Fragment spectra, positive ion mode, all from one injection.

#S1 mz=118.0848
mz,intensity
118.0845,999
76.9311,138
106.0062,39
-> Reads as inorganic or metal-containing ion. A better scan would help confirm this. (p = 0.77). Observed at 5.3 min.

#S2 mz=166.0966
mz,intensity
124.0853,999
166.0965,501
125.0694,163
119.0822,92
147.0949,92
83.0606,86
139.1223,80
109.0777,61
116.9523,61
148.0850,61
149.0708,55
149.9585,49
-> C8H12N3O+; most likely C8H11N3O as [M+H]+. No structure assigned. (p = 0.86). Observed at 8.3 min.
Peaks: 83.0606 = C4H7N2+ (C4H5NO lost); 124.0853 = C6H10N3+ (C2H2O lost); 125.0694 = C6H9N2O+ (C2H3N lost); 148.0850 = C8H10N3+ (H2O lost); 149.0708 = C8H9N2O+ (NH3 lost); 166.0965 = precursor
Structure candidates for C8H11N3O [M+H]+, most likely first: CC(=O)Nc1ccc(C)c(N)n1 (in silico): 0.08; CC(=O)Nc1cc(C)cc(N)n1 (in silico): 0.04; CC(=O)Nc1nc(N)ccc1C (in silico): 0.03; none of these: 0.85

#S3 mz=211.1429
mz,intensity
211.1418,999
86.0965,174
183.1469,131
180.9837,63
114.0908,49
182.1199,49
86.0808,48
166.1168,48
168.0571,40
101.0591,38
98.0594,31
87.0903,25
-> C11H19N2O2+; most likely C11H18N2O2 as [M+H]+. No structure assigned. (p = 0.74). Observed at 6.6 min.
Peaks: 86.0965 = C5H12N+ (C6H7NO2 lost); 87.0903 = C4H11N2+ (C7H8O2 lost); 98.0594 = C5H8NO+ (C6H11NO lost); 101.0591 = C5H9O2+ (C6H10N2 lost); 114.0908 = C6H12NO+ (C5H7NO lost); 183.1469 = C10H19N2O+ (CO lost); 211.1418 = precursor
Structure candidates for C11H18N2O2 [M+H]+, most likely first: Cyclo(proline-leucine), CC(C)CC1NC(=O)C2CCCN2C1=O: 0.34; CCCCC1NC(=O)C2CCCN2C1=O: 0.06; none of these: 0.60

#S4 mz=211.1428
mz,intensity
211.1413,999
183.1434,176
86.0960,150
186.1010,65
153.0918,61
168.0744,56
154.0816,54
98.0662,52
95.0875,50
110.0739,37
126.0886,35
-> Composition C11H19N2O2+; not identified further. A better scan would help confirm this. Observed at 7.7 min.

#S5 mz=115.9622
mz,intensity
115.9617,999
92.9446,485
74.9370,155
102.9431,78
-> Reads as inorganic or metal-containing ion. A better scan would help confirm this. (p = 0.77). Observed at 8.0 min.

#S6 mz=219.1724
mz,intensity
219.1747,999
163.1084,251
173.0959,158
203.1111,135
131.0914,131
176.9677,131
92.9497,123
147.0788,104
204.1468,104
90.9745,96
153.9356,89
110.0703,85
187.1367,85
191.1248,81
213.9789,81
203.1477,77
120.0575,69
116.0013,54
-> Best ion formula, uncertain: C15H23O+. A better scan would help confirm this. Observed at 5.0 min.

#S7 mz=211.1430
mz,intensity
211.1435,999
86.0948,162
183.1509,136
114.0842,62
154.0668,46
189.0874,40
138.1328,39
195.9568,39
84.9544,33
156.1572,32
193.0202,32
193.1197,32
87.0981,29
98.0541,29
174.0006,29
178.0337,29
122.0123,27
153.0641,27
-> Composition C11H19N2O2+; not identified further. A better scan would help confirm this. Observed at 4.1 min.

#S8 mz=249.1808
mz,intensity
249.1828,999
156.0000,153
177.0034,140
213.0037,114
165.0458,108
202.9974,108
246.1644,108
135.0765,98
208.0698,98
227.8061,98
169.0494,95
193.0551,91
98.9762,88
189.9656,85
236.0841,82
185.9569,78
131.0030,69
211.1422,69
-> Best ion formula, uncertain: C14H26NaO2+. Another ion of the same compound would help confirm this. Observed at 4.0 min.

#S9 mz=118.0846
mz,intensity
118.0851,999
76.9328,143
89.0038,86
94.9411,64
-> Reads as inorganic or metal-containing ion. A better scan would help confirm this. (p = 0.78). Observed at 6.3 min.

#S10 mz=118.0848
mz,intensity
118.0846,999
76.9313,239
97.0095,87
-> Reads as inorganic or metal-containing ion. A better scan would help confirm this. (p = 0.78). Observed at 8.0 min.

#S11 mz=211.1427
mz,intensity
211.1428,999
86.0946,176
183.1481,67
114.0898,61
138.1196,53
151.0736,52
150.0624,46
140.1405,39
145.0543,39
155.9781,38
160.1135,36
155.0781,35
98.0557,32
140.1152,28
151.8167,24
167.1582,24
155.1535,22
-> Composition C11H19N2O2+; not identified further. A better scan would help confirm this. Observed at 6.1 min.

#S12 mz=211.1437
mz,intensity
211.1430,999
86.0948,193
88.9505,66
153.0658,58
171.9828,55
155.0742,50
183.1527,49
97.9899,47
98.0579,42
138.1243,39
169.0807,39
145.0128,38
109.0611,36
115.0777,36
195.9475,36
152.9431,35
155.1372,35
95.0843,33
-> Composition C11H19N2O2+; not identified further. A better scan would help confirm this. Observed at 5.0 min.

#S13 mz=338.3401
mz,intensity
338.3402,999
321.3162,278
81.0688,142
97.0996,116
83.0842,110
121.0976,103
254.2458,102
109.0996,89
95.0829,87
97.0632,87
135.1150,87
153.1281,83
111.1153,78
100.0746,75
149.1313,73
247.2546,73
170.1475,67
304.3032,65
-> Tentatively the lipid FA 22:1 amide (C22H43NO, [M+H]+). (p = 0.58). Observed at 7.8 min.
Peaks: 81.0688 = C6H9+; 83.0842 = C6H11+; 97.0632 = C6H9O+; 97.0996 = C7H13+; 100.0746 = C5H10NO+; 109.0996 = C8H13+; 111.1153 = C8H15+; 135.1150 = C10H15+; 149.1313 = C11H17+ (C11H27NO lost); 153.1281 = C10H17O+ (C12H27N lost); 254.2458 = C16H32NO+ (C6H12 lost); 321.3162 = C22H41O+ (NH3 lost); 338.3402 = precursor

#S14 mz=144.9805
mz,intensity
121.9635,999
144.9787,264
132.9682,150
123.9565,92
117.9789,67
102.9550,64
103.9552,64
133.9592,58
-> Best ion formula, uncertain: C2H7ClO3P+. A better scan would help confirm this. Much of the strong signal is not assigned to this ion. Observed at 8.5 min.

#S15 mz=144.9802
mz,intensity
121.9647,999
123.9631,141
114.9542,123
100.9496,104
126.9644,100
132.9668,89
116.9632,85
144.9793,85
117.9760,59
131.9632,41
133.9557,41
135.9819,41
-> Best ion formula, uncertain: C2H7ClO3P+. A better scan would help confirm this. Much of the strong signal is not assigned to this ion. Observed at 7.8 min.

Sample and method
Acquired on: maXis 4G
Run type: blank
Dataset: AMG Bloom Attack
Repository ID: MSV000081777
